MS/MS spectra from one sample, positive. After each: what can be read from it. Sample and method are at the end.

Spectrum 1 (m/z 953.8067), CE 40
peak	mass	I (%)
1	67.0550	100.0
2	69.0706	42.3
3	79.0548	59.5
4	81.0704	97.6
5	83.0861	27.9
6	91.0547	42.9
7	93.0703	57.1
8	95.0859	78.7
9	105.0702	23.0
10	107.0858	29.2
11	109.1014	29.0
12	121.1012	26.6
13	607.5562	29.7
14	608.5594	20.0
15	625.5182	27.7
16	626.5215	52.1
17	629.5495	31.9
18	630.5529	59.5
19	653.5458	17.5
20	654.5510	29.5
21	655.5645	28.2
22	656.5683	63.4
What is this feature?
Small ions: 121.1012 C9H13+, 109.1014 C8H13+, 107.0858 C8H11+, 105.0702 C8H9+, 95.0859 C7H11+, 93.0703 C7H9+, 91.0547 C7H7+, 83.0861 C6H11+, 81.0704 C6H9+, 79.0548 C6H7+, 69.0706 C5H9+, 67.0550 C5H7+. Possible markers: 91.0547 (benzyl or tropylium). The spectrum may be mixed. tR 972 s.

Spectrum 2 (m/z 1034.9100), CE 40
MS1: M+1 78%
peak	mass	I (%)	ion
1	85.1017	22.5	C6H13+
2	88.1126	3.3
3	102.1281	100.0
Best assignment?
Best ion formula, uncertain: C67H120NO6+. (p = 0.80). tR 971 s.

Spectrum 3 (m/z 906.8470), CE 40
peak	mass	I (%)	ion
1	67.0550	16.2	C5H7+
2	69.0706	6.0	C5H9+
3	71.0863	7.2	C5H11+
4	74.0971	17.8
5	79.0548	6.8	C6H7+
6	81.0704	14.5	C6H9+
7	83.0861	3.7
8	85.1017	22.6	C6H13+
9	91.0547	6.7	C7H7+
10	93.0703	7.0	C7H9+
11	95.0860	9.6	C7H11+
12	102.1280	100.0
13	105.0704	3.5
14	107.0857	3.1
15	109.1015	4.0
16	121.1011	3.2
17	131.0856	3.0
18	561.5234	13.5	C37H69O3+
19	609.5243	4.0
20	623.4974	3.2
21	624.5020	6.3
22	649.5178	19.6
Annotation?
The ion is C57H112NO6+. A better scan would help confirm this. (p = 0.91) The spectrum may be mixed. tR 965 s.

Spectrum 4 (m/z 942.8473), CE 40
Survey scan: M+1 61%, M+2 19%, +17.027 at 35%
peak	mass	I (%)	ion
1	112.8725	38.8
2	192.8290	37.2
3	203.0419	39.6	C7H9NO6+•
4	264.2679	100.0	C18H34N+
5	326.2499	43.6	C22H32NO+
6	342.3262	40.7
7	453.1343	45.5
8	459.4323	42.3
9	480.3306	48.3
Which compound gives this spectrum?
Best ion formula, uncertain: C60H112NO6+. (p = 0.72). tR 969 s.

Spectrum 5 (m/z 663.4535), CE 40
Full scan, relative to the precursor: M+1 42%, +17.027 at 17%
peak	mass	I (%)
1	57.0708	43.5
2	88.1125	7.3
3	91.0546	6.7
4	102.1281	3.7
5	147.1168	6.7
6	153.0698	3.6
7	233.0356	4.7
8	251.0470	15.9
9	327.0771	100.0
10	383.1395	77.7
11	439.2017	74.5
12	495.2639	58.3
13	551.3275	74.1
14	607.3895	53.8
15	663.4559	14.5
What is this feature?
Small ions: 147.1168 C11H15+, 91.0546 C7H7+, 88.1125 C5H14N+, 57.0708 C4H9+. tR 964 s.

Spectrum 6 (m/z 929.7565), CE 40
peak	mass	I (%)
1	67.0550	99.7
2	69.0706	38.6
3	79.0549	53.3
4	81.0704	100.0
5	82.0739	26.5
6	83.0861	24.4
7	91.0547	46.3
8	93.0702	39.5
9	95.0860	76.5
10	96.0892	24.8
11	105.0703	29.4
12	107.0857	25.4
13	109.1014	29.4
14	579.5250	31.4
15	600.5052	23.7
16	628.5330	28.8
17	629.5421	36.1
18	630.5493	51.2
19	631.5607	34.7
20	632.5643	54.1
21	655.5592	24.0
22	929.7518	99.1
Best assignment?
Small ions: 109.1014 C8H13+, 107.0857 C8H11+, 105.0703 C8H9+, 95.0860 C7H11+, 93.0702 C7H9+, 91.0547 C7H7+, 83.0861 C6H11+, 81.0704 C6H9+, 79.0549 C6H7+, 69.0706 C5H9+, 67.0550 C5H7+. Possible markers: 91.0547 (benzyl or tropylium). The spectrum may be mixed. tR 973 s.

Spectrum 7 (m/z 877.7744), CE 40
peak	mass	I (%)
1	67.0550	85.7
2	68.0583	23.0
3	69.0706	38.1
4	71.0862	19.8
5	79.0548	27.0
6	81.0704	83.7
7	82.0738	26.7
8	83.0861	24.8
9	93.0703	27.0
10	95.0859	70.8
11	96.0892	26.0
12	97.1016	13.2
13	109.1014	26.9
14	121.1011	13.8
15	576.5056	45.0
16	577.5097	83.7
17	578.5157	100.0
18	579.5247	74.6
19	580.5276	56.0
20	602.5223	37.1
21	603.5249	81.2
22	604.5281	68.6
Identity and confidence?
Small ions: 121.1011 C9H13+, 109.1014 C8H13+, 97.1016 C7H13+, 95.0859 C7H11+, 93.0703 C7H9+, 83.0861 C6H11+, 81.0704 C6H9+, 79.0548 C6H7+, 71.0862 C5H11+, 69.0706 C5H9+, 67.0550 C5H7+. The spectrum may be mixed. tR 967 s.

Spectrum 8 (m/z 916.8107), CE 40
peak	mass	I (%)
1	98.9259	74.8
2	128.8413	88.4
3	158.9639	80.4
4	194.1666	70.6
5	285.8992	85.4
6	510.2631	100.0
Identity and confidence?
Best ion formula, uncertain: C58H108NO6+. What was isolated is the M+2 isotope of that ion. The spectrum may be mixed. tR 967 s.

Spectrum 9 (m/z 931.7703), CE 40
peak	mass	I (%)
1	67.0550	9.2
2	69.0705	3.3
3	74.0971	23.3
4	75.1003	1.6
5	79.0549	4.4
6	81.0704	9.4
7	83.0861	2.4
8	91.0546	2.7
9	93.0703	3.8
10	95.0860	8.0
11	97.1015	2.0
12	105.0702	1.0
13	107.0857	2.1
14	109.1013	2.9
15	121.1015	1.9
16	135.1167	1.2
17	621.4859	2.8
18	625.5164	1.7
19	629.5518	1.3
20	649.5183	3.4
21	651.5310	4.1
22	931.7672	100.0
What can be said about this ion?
Small ions: 135.1167 C10H15+, 121.1015 C9H13+, 109.1013 C8H13+, 107.0857 C8H11+, 97.1015 C7H13+, 95.0860 C7H11+, 93.0703 C7H9+, 91.0546 C7H7+, 83.0861 C6H11+, 81.0704 C6H9+, 79.0549 C6H7+, 74.0971 C4H12N+, 69.0705 C5H9+, 67.0550 C5H7+. The spectrum may be mixed. tR 970 s.

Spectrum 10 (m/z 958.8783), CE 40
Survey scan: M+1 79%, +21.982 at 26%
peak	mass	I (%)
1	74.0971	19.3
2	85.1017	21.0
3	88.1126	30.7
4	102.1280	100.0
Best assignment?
Small ions: 102.1280 C6H16N+, 88.1126 C5H14N+, 85.1017 C6H13+, 74.0971 C4H12N+. tR 971 s.

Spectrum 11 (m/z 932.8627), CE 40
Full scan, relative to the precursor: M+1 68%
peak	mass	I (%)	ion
1	74.0971	11.3
2	85.1017	18.2	C6H13+
3	102.1280	100.0
Which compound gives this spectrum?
Best ion formula, uncertain: C59H114NO6+. (p = 0.80). tR 965 s.

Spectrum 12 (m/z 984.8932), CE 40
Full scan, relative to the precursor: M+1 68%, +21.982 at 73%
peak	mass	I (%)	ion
1	71.0862	3.4
2	74.0971	15.1
3	85.1017	21.5	C6H13+
4	86.0969	4.5
5	88.1126	59.5
6	102.1280	100.0
7	184.0730	17.1
8	639.5694	3.0
Annotation?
Best ion formula, uncertain: C63H118NO6+. Likely class: Glycerolipids. (p = 0.85). tR 973 s.

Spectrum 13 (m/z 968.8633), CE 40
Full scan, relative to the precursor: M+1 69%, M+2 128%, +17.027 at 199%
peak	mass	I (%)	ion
1	67.0549	20.9	C5H7+
2	74.0970	37.0
3	83.0862	21.3	C6H11+
4	88.1125	100.0
5	93.0707	19.3	C7H9+
6	356.9567	15.3
7	377.1282	15.4
8	520.7327	16.7
9	608.7122	18.0
10	616.5753	16.0
11	792.8613	17.1
What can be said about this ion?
Best ion formula, uncertain: C62H114NO6+. (p = 0.82). tR 969 s.

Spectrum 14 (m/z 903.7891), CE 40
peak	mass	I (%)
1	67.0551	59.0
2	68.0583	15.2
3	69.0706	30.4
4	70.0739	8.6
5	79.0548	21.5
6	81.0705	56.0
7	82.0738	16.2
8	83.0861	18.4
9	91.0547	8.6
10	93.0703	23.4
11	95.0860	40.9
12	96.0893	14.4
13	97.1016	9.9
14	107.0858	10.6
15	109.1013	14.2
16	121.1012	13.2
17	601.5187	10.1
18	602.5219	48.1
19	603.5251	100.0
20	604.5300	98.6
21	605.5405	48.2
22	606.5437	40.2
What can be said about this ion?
Small ions: 121.1012 C9H13+, 109.1013 C8H13+, 107.0858 C8H11+, 97.1016 C7H13+, 95.0860 C7H11+, 93.0703 C7H9+, 91.0547 C7H7+, 83.0861 C6H11+, 81.0705 C6H9+, 79.0548 C6H7+, 69.0706 C5H9+, 67.0551 C5H7+. The spectrum may be mixed. tR 967 s.

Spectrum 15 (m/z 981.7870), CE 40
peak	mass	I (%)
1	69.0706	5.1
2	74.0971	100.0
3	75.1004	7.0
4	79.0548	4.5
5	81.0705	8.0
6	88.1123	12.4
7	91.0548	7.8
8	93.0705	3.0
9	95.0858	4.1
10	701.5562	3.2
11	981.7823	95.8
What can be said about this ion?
Small ions: 91.0548 C7H7+, 88.1123 C5H14N+, 81.0705 C6H9+, 74.0971 C4H12N+, 69.0706 C5H9+. The spectrum may be mixed. tR 964 s.

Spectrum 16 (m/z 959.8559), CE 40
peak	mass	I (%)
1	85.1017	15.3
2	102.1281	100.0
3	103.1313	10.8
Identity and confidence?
Small ions: 102.1281 C6H16N+, 85.1017 C6H13+. The spectrum may be mixed. tR 967 s.

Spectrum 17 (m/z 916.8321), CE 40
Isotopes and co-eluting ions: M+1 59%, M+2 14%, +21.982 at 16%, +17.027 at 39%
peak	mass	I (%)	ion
1	88.1123	100.0
2	98.0001	83.7	C4H2O3+•
3	144.9024	73.9
4	212.1300	87.9	C11H18NO3+
5	248.1904	91.4
Which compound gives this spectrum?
Best ion formula, uncertain: C58H110NO6+. (p = 0.80). tR 965 s.

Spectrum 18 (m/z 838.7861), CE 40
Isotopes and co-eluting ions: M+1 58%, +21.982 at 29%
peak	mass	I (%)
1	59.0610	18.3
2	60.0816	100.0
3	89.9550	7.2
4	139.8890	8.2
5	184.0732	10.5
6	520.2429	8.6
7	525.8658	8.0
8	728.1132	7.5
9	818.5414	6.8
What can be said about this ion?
Small ions: 60.0816 C3H10N+, 59.0610 C2H7N2+. tR 966 s.

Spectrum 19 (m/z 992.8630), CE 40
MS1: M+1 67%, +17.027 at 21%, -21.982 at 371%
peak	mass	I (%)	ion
1	79.0547	20.1	C6H7+
2	81.0704	28.8	C6H9+
3	85.1018	22.9	C6H13+
4	88.1126	37.6	C5H14N+
5	93.0703	10.1	C7H9+
6	95.0858	16.6	C7H11+
7	102.1280	100.0	C6H16N+
8	109.1019	12.8	C8H13+
9	117.0696	12.3	C9H9+
10	122.8662	8.2
11	144.0050	8.7
12	248.8669	8.6
13	644.5626	10.5
14	645.5714	9.6
15	650.5258	12.1	C41H71NaO4+•
Annotation?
Best ion formula, uncertain: C62H115NNaO6+. This ion alone may not settle the call. (p = 0.85). tR 971 s.

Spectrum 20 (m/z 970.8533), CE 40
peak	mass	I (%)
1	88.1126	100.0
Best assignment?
Best ion formula, uncertain: C62H114NO6+. What was isolated is the M+2 isotope of that ion. (p = 0.61) The spectrum may be mixed. tR 969 s.

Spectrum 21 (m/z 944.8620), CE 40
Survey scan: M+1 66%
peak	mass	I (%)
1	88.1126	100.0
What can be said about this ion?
Best ion formula, uncertain: C60H114NO6+. (p = 0.87). tR 969 s.

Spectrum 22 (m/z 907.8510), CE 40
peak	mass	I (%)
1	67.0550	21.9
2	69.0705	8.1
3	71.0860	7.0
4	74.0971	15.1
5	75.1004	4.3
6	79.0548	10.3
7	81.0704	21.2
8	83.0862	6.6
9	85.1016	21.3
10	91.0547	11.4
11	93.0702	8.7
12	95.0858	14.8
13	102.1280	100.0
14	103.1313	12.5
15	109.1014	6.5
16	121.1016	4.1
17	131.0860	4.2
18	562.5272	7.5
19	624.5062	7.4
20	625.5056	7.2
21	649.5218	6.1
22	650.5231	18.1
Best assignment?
The ion is C57H112NO6+. What was isolated is the M+1 isotope of that ion. (p = 0.91) The spectrum may be mixed. tR 966 s.

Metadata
Sample origin: Mus musculus
Acquired on: Thermo Q Exactive Plus Orbitrap
Study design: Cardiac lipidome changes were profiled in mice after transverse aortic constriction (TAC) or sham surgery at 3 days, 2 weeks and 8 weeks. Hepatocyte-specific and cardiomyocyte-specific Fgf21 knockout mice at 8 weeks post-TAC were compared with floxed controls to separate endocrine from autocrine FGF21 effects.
Treatment: transverse aortic constriction
Genotype: Fgf21 floxed control (wild type)
Method: positive ion mode, reversed phase C18
Time: 2 weeks post-surgery
Material: heart
Project: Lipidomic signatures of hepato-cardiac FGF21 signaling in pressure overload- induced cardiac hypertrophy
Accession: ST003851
